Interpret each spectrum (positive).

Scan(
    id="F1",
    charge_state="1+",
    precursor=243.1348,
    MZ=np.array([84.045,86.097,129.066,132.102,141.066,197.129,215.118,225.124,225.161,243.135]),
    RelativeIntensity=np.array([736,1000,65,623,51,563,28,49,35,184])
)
Ion C11H19N2O4+, likely [M+H]+ of C11H18N2O4; structure open. Class: Carboxylic acids and derivatives. Confidence 0.83. RT 92 s.
Possible structures for C11H18N2O4 [M+H]+ (probability): 3-(5-butan-2-yl-3,6-dioxopiperazin-2-yl)propanoic acid, CCC(C)C1NC(=O)C(CCC(=O)O)NC1=O: 7%; PyroglutamylIsoleucine, CCC(C)C(NC(=O)C1CCC(=O)N1)C(=O)O: 6%; Pyroglutamylleucine, CC(C)CC(NC(=O)C1CCC(=O)N1)C(=O)O: 5%; not listed: 82%
Peak formulas, by exact mass: 84.045 C4H6NO+ (C7H13NO3 lost); 86.097 C5H12N+ (C6H7NO4 lost); 129.066 C5H9N2O2+ (C6H10O2 lost); 132.102 C6H14NO2+ (C5H5NO2 lost); 141.066 C6H9N2O2+ (C5H10O2 lost); 197.129 C10H17N2O2+ (CH2O2 lost); 225.124 C11H17N2O3+ (H2O lost); 243.135 C11H19N2O4+ (precursor)

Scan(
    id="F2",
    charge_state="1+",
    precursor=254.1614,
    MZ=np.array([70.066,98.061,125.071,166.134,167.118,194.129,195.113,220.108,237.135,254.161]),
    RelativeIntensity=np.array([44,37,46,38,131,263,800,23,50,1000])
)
Tentatively Verpacamide A, NC(N)=NCCCC1NC(=O)C2CCCN2C1=O or a related isomer (C11H19N5O2, [M+H]+). Class: Carboxylic acids and derivatives. Confidence 0.60. RT 51 s.
Possible structures for C11H19N5O2 [M+H]+ (probability): Verpacamide A, NC(N)=NCCCC1NC(=O)C2CCCN2C1=O: 60%; not listed: 40%
Peak formulas, by exact mass: 70.066 C4H8N+ (C7H12N4O2 lost); 98.061 C5H8NO+ (C6H12N4O lost); 125.071 C6H9N2O+ (C5H11N3O lost); 166.134 C9H16N3+ (C2H4N2O2 lost); 167.118 C9H15N2O+ (C2H5N3O lost); 194.129 C10H16N3O+ (CH4N2O lost); 195.113 C10H15N2O2+ (CH5N3 lost); 237.135 C11H17N4O2+ (NH3 lost); 254.161 C11H20N5O2+ (precursor)

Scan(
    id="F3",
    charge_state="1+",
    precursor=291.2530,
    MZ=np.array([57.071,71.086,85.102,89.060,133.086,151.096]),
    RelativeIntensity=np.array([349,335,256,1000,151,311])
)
Likely 2-[2-(2-decoxyethoxy)ethoxy]ethanol, CCCCCCCCCCOCCOCCOCCO or a close isomer (C16H34O4, [M+H]+). Class: Organooxygen compounds. Confidence 0.73. RT 285 s.
Possible structures for C16H34O4 [M+H]+ (probability): 2-[2-(2-decoxyethoxy)ethoxy]ethanol, CCCCCCCCCCOCCOCCOCCO: 73%; not listed: 27%
Peak formulas, by exact mass: 57.071 C4H9+; 71.086 C5H11+; 85.102 C6H13+; 151.096 C6H15O4+ (C10H20 lost)

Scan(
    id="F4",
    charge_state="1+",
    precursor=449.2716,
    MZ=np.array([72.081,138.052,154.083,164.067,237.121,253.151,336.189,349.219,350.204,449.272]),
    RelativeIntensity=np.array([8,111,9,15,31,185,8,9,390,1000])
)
No formula scored well. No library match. RT 95 s.

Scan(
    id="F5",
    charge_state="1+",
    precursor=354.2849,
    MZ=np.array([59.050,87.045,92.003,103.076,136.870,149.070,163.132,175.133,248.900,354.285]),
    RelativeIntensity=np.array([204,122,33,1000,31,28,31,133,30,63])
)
Small ions: 103.076 C5H11O2+, 87.045 C4H7O2+. No formula scored well. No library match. RT 249 s.

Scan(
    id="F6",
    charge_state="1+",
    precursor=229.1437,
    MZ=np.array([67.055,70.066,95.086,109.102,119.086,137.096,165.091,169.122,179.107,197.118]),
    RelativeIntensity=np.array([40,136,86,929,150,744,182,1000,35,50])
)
Losses from the precursor: C2H4O2 to 169.122. Small ions: 137.096 C9H13O+, 109.102 C8H13+, 95.086 C7H11+, 70.066 C4H8N+. No formula scored well. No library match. RT 205 s.

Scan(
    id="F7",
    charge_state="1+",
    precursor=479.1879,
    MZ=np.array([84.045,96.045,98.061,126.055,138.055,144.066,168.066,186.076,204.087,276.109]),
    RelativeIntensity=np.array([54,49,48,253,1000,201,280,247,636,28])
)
Likely (NAG)(NAM)-None, CC(=O)NC1C(OC2C(CO)OC(O)C(NC(C)=O)C2OC(C)C(=O)O)OC(CO)C(O)C1O or a close isomer (C19H32N2O13, [M+H-H2O]+). Class: Organooxygen compounds. Confidence 0.82. RT 55 s.
Possible structures (probability): (NAG)(NAM)-None, CC(=O)NC1C(OC2C(CO)OC(O)C(NC(C)=O)C2OC(C)C(=O)O)OC(CO)C(O)C1O as [M+H-H2O]+: 48%; (NAG)(anNAM)-None, CC(=O)NC1C(OC2C3COC(O3)C(NC(C)=O)C2OC(C)C(=O)O)OC(CO)C(O)C1O as [M+H]+: 7%; beta-MurNAc-(1->4)-GlcpNAc, CC(=O)NC1C(O)OC(CO)C(OC2OC(CO)C(O)C(OC(C)C(=O)O)C2NC(C)=O)C1O as [M+H-H2O]+: 7%; CC(=O)NC1C(OC(=O)C(C)OC2C(O)C(CO)OC(O)C2NC(C)=O)OC(CO)C(O)C1O as [M+H-H2O]+: 3%; not listed: 35%
Peak formulas, by exact mass: 84.045 C4H6NO+; 96.045 C5H6NO+; 98.061 C5H8NO+; 126.055 C6H8NO2+; 138.055 C7H8NO2+; 144.066 C6H10NO3+; 168.066 C8H10NO3+; 186.076 C8H12NO4+; 204.087 C8H14NO5+

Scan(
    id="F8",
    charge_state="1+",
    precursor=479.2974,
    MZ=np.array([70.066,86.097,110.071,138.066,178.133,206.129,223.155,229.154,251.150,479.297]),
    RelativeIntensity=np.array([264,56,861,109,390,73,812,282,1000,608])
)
Ion formula C23H39N6O5+; adduct and structure open. Class: Polypeptides. Confidence 1.00. RT 87 s.
Peak formulas, by exact mass: 70.066 C4H8N+; 86.097 C5H12N+; 110.071 C5H8N3+; 138.066 C6H8N3O+; 178.133 C10H16N3+; 206.129 C11H16N3O+; 223.155 C10H23O5+; 479.297 C23H39N6O5+ (precursor)

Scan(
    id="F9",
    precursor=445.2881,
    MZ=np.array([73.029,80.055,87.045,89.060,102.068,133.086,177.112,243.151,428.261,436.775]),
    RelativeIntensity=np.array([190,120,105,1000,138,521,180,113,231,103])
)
Small ions: 133.086 C6H13O3+, 89.060 C4H9O2+, 87.045 C4H7O2+, 73.029 C3H5O2+. Often a marker: 133.086 (polyethylene glycol unit), 89.060 (polyethylene glycol unit); isomers are possible. No formula scored well. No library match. RT 123 s.

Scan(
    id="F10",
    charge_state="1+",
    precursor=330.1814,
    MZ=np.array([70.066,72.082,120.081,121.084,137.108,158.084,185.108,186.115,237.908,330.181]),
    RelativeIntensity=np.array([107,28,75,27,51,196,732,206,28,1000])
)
Ion C18H24N3O3+, likely [M+H]+ of C18H23N3O3; structure open. Confidence 0.74. RT 94 s.
Peak formulas, by exact mass: 70.066 C4H8N+; 120.081 C8H10N+; 137.108 C8H13N2+ (C10H11NO3 lost); 158.084 C10H10N2+•; 185.108 C12H13N2+ (C6H11NO3 lost); 186.115 C12H14N2+•; 330.181 C18H24N3O3+ (precursor)

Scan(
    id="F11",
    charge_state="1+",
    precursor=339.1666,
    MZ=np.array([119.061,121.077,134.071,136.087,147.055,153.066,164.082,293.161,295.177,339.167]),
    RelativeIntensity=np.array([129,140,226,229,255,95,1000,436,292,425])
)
Ion C15H23N4O5+, likely [M+H]+ of C15H22N4O5; structure open. Class: Carboxylic acids and derivatives. Confidence 0.89. RT 55 s.
Peak formulas, by exact mass: 119.061 C7H7N2+; 121.077 C7H9N2+; 134.071 C7H8N3+; 136.087 C7H10N3+; 147.055 C8H7N2O+ (C7H16N2O4 lost); 153.066 C7H9N2O2+ (C8H14N2O3 lost); 164.082 C8H10N3O+ (C7H13NO4 lost); 293.161 C14H21N4O3+ (CH2O2 lost); 295.177 C14H23N4O3+ (CO2 lost); 339.167 C15H23N4O5+ (precursor)

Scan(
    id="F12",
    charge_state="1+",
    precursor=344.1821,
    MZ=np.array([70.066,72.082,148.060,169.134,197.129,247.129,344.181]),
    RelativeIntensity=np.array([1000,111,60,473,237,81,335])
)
Likely Pro-Val-Glu, CC(C)C(NC(=O)C1CCCN1)C(=O)NC(CCC(=O)O)C(=O)O or a close isomer (C15H25N3O6, [M+H]+). Confidence 0.73. RT 51 s.
Possible structures for C15H25N3O6 [M+H]+ (probability): Pro-Val-Glu, CC(C)C(NC(=O)C1CCCN1)C(=O)NC(CCC(=O)O)C(=O)O: 73%; not listed: 27%
Peak formulas, by exact mass: 70.066 C4H8N+; 72.082 C4H10N+; 148.060 C5H10NO4+ (C10H16N2O2 lost); 169.134 C9H17N2O+ (C6H9NO5 lost); 197.129 C10H17N2O2+ (C5H9NO4 lost); 247.129 C10H19N2O5+ (C5H7NO lost); 344.181 C15H26N3O6+ (precursor)

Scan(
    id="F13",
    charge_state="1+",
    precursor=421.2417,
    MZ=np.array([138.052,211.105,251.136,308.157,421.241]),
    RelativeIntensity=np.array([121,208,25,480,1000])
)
Ion C19H34N4NaO5+, likely [M+Na]+ of C19H34N4O5; structure open. RT 87 s.

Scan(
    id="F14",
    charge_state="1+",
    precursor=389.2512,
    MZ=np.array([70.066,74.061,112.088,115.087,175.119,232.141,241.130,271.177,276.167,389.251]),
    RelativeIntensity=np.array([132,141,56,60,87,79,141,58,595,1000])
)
Tentatively threonylisoleucylarginine, CCC(C)C(NC(=O)C(N)C(C)O)C(=O)NC(CCCN=C(N)N)C(=O)O or a related isomer (C16H32N6O5, [M+H]+). Confidence 0.51. RT 54 s.
Peak formulas, by exact mass: 70.066 C4H8N+; 74.061 C3H8NO+; 112.088 C5H10N3+; 115.087 C5H11N2O+; 175.119 C6H15N4O2+; 232.141 C8H18N5O3+ (C8H15NO2 lost); 241.130 C10H17N4O3+ (C6H16N2O2 lost); 271.177 C12H23N4O3+ (C4H10N2O2 lost); 276.167 C10H22N5O4+ (C6H11NO lost); 389.251 C16H33N6O5+ (precursor)

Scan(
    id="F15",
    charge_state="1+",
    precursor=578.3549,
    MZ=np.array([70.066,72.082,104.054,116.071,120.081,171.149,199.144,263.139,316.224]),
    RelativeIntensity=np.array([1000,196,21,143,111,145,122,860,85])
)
Small ions: 120.081 C8H10N+, 116.071 C5H10NO2+, 72.082 C4H10N+. No formula scored well. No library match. RT 73 s.

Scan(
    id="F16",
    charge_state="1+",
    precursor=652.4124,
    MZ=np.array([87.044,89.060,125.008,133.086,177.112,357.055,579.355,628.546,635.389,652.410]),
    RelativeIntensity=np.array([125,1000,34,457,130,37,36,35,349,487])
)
Likely HO-PEG14-OH, OCCOCCOCCOCCOCCOCCOCCOCCOCCOCCOCCOCCOCCOCCO (C28H58O15, [M+NH4]+). Confidence 0.83. RT 108 s.
Possible structures for C28H58O15 [M+NH4]+ (probability): HO-PEG14-OH, OCCOCCOCCOCCOCCOCCOCCOCCOCCOCCOCCOCCOCCOCCO: 83%; not listed: 17%
Peak formulas, by exact mass: 87.044 C4H7O2+; 89.060 C4H9O2+ (piece *CCOCCO); 133.086 C6H13O3+ (piece *CCOCCOCCO); 177.112 C8H17O4+ (piece *CCOCCOCCOCCO); 635.389 C28H59O15+ (NH3 lost); 652.410 C28H62NO15+ (precursor)

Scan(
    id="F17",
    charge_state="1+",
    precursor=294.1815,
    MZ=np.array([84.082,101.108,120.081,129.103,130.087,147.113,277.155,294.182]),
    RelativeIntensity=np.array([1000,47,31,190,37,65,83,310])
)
Tentatively Lysylphenylalanine, NCCCCC(N)C(=O)NC(Cc1ccccc1)C(=O)O or a related isomer (C15H23N3O3, [M+H]+). Class: Carboxylic acids and derivatives. Confidence 0.59. RT 52 s.
Possible structures for C15H23N3O3 [M+H]+ (probability): Lysylphenylalanine, NCCCCC(N)C(=O)NC(Cc1ccccc1)C(=O)O: 59%; phenylalanyllysine, NCCCCC(NC(=O)C(N)Cc1ccccc1)C(=O)O: 6%; not listed: 35%
Peak formulas, by exact mass: 84.082 C5H10N+; 101.108 C5H13N2+ (C10H11NO3 lost); 129.103 C6H13N2O+ (C9H11NO2 lost); 147.113 C6H15N2O2+ (C9H9NO lost); 277.155 C15H21N2O3+ (NH3 lost); 294.182 C15H24N3O3+ (precursor)

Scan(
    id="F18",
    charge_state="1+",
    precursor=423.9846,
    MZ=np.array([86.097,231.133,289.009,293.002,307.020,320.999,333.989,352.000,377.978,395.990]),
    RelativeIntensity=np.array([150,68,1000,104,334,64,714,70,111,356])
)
Losses from the precursor: CO to 395.990. Small ions: 86.097 C5H12N+. Ranked ion formulas (unconfirmed): C17H15BrNO5S+ (76% of fragment height). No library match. RT 116 s.

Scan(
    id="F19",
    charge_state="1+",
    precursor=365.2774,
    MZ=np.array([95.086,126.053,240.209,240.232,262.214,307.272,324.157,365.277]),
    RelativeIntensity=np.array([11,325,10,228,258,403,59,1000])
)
Ion formula C19H38N2NaO3+; adduct and structure open. RT 209 s.

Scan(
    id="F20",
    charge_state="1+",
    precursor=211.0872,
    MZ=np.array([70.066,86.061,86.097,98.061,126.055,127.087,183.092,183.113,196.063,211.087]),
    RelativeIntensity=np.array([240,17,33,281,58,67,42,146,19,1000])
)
Ion C13H11N2O+, likely [M+H]+ of C13H10N2O; structure open. RT 77 s.

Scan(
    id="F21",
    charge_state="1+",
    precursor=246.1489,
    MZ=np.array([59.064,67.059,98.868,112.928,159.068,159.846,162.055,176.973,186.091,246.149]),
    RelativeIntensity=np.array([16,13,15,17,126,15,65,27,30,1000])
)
[M+H]+ of C15H19NO2; best candidate, uncertain: 2-hexyl-1-hydroxyquinolin-4-one, CCCCCCc1cc(=O)c2ccccc2n1O. Confidence 0.53. RT 182 s.
Possible structures for C15H19NO2 [M+H]+ (probability): 2-hexyl-1-hydroxyquinolin-4-one, CCCCCCc1cc(=O)c2ccccc2n1O: 53%; not listed: 47%
Peak formulas, by exact mass: 159.068 C10H9NO+•; 162.055 C9H8NO2+ (C6H12 lost); 186.091 C12H12NO+ (C3H8O lost); 246.149 C15H20NO2+ (precursor)

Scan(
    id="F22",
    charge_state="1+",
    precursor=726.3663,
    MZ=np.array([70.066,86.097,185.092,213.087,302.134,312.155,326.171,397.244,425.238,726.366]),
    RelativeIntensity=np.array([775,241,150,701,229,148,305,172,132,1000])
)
Small ions: 86.097 C5H12N+, 70.066 C4H8N+. Often a marker: 86.097 (leucine or isoleucine immonium), 70.066 (proline immonium); isomers are possible. No formula scored well. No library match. RT 93 s.

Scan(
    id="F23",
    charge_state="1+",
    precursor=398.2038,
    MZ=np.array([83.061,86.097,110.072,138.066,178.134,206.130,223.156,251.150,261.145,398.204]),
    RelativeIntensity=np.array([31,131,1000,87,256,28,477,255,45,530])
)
Tentatively CCC(C)C(NC(=O)C(N)Cc1cnc[nH]1)C(=O)NC(CCC(=O)O)C(=O)O or a related isomer (C17H27N5O6, [M+H]+). Class: Polypeptides. Confidence 0.52. RT 49 s.
Possible structures for C17H27N5O6 [M+H]+ (probability): CCC(C)C(NC(=O)C(N)Cc1cnc[nH]1)C(=O)NC(CCC(=O)O)C(=O)O: 40%; CC(C)CC(NC(=O)C(N)Cc1cnc[nH]1)C(=O)NC(CCC(=O)O)C(=O)O: 8%; not listed: 52%
Peak formulas, by exact mass: 86.097 C5H12N+; 110.072 C5H8N3+; 138.066 C6H8N3O+; 178.134 C10H16N3+; 261.145 C11H21N2O5+ (C6H7N3O lost); 398.204 C17H28N5O6+ (precursor)

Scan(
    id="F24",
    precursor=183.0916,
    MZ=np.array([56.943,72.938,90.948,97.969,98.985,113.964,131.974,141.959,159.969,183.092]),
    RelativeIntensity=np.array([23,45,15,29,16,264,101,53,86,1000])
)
Reads as inorganic or metal-containing ion. Confidence 0.80. RT 94 s.

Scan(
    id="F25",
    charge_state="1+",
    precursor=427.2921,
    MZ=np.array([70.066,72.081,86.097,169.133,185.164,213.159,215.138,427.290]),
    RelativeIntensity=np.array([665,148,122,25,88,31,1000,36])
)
Ion formula C21H39N4O5+; adduct and structure open. Another ion of the same compound would help confirm this. RT 95 s.

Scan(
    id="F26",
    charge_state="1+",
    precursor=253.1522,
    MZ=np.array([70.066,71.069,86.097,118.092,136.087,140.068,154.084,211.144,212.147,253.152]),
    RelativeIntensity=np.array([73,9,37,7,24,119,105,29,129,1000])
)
Ion C11H22N2NaO3+, likely [M+Na]+ of C11H22N2O3; structure open. Class: Carboxylic acids and derivatives. Confidence 0.98. RT 93 s.
Peak formulas, by exact mass: 70.066 C4H8N+ (C7H14NNaO3 lost); 86.097 C5H12N+ (C6H10NNaO3 lost); 140.068 C5H11NNaO2+ (C6H11NO lost); 154.084 C6H13NNaO2+ (C5H9NO lost); 211.144 C11H19N2O2+ (H3NaO lost); 253.152 C11H22N2NaO3+ (precursor)

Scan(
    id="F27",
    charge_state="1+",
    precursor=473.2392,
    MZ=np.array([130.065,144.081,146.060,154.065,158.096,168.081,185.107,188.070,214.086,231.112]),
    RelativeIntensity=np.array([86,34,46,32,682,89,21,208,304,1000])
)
Ion formula probably C24H33N4O6+. Another ion of the same compound would help confirm this. Confidence 0.59. RT 83 s.
Peak formulas, by exact mass: 130.065 C9H8N+; 146.060 C9H8NO+; 158.096 C11H12N+; 168.081 C12H10N+; 188.070 C11H10NO2+; 231.112 C13H15N2O2+

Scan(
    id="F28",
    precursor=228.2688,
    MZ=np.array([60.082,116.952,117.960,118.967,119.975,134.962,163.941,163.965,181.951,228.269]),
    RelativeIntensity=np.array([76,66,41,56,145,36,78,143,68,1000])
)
Ion formula probably C15H34N+. This spectrum alone may not be enough to confirm it. RT 222 s.

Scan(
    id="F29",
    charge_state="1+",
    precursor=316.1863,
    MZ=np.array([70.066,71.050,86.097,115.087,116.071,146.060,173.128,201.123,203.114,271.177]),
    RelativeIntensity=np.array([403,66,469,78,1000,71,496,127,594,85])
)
Ion C14H26N3O5+, likely [M+H]+ of C14H25N3O5; structure open. Class: Carboxylic acids and derivatives. Confidence 0.95. RT 70 s.
Possible structures for C14H25N3O5 [M+H]+ (probability): Ser-Ile-Pro, CCC(C)C(NC(=O)C(N)CO)C(=O)N1CCCC1C(=O)O: 22%; Ser-Leu-Pro, CC(C)CC(NC(=O)C(N)CO)C(=O)N1CCCC1C(=O)O: 17%; not listed: 61%
Peak formulas, by exact mass: 70.066 C4H8N+; 71.050 C4H7O+; 86.097 C5H12N+; 115.087 C5H11N2O+; 116.071 C5H10NO2+; 146.060 C9H8NO+ (C5H18N2O4 lost); 173.128 C8H17N2O2+ (C6H9NO3 lost); 201.123 C9H17N2O3+ (C5H9NO2 lost)

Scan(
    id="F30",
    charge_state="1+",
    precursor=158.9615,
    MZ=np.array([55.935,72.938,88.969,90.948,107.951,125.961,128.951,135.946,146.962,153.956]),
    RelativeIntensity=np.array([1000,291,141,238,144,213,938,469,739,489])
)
Reads as inorganic or metal-containing ion. Confidence 0.80. RT 46 s.

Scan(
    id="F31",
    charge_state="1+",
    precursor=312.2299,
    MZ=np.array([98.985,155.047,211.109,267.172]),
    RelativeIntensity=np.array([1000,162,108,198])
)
Ion C14H35NO4P+, likely [M+NH4]+ of C14H31O4P; structure open. Class: Organic phosphoric acids and derivatives. Confidence 0.72. RT 273 s.
Possible structures for C14H31O4P [M+NH4]+ (probability): dibutyl hexyl phosphate, CCCCCCOP(=O)(OCCCC)OCCCC: 11%; butyl ethyl octyl phosphate, CCCCCCCCOP(=O)(OCC)OCCCC: 4%; not listed: 85%
Peak formulas, by exact mass: 98.985 H4O4P+; 155.047 C4H12O4P+ (C10H23N lost); 211.109 C8H20O4P+ (C6H15N lost); 267.172 C12H28O4P+ (C2H7N lost)

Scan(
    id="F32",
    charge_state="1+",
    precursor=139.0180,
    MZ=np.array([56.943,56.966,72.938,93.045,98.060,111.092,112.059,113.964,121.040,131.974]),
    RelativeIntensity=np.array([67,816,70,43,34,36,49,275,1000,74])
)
Probably not a sample metabolite as such: calcium adduct ion, CaC4H7N2O+. Confidence 0.92. RT 275 s.

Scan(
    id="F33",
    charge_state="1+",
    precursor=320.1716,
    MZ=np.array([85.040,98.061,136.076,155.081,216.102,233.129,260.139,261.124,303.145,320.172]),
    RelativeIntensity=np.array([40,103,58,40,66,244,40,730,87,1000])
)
Likely N=C(N)NCCCC1NC(=O)C(Cc2ccc(O)cc2)NC1=O or a close isomer (C15H21N5O3, [M+H]+). Class: Carboxylic acids and derivatives. Confidence 0.72. RT 51 s.
Possible structures for C15H21N5O3 [M+H]+ (probability): N=C(N)NCCCC1NC(=O)C(Cc2ccc(O)cc2)NC1=O: 72%; not listed: 28%
Peak formulas, by exact mass: 85.040 C3H5N2O+; 98.061 C5H8NO+; 136.076 C8H10NO+ (C7H12N4O2 lost); 155.081 C7H11N2O2+ (C8H11N3O lost); 216.102 C13H14NO2+ (C2H8N4O lost); 233.129 C13H17N2O2+ (C2H5N3O lost); 260.139 C14H18N3O2+ (CH4N2O lost); 261.124 C14H17N2O3+ (CH5N3 lost); 303.145 C15H19N4O3+ (NH3 lost); 320.172 C15H22N5O3+ (precursor)

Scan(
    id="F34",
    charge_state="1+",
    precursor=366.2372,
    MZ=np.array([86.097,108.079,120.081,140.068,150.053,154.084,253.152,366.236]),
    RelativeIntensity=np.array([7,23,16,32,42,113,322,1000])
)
Ion C17H33N3NaO4+, likely [M+Na]+ of C17H33N3O4; structure open. This scan alone may not settle the call. Confidence 0.83. RT 101 s.
Peak formulas, by exact mass: 108.079 C5H11NNa+; 120.081 C8H10N+; 140.068 C5H11NNaO2+; 150.053 C6H9NNaO2+; 154.084 C6H13NNaO2+; 253.152 C11H22N2NaO3+ (C6H11NO lost); 366.236 C17H33N3NaO4+ (precursor)

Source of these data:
Instrument: Q Exactive Focus
Preparation in this study: UHPLC-HRMS on a Q Exactive Focus in positive ionisation mode.
Sample metadata: run type: pooled QC; method: UHPLC-HRMS Q Exactive Focus positive mode
Data set: PA M1 PA14 dataset workshop material
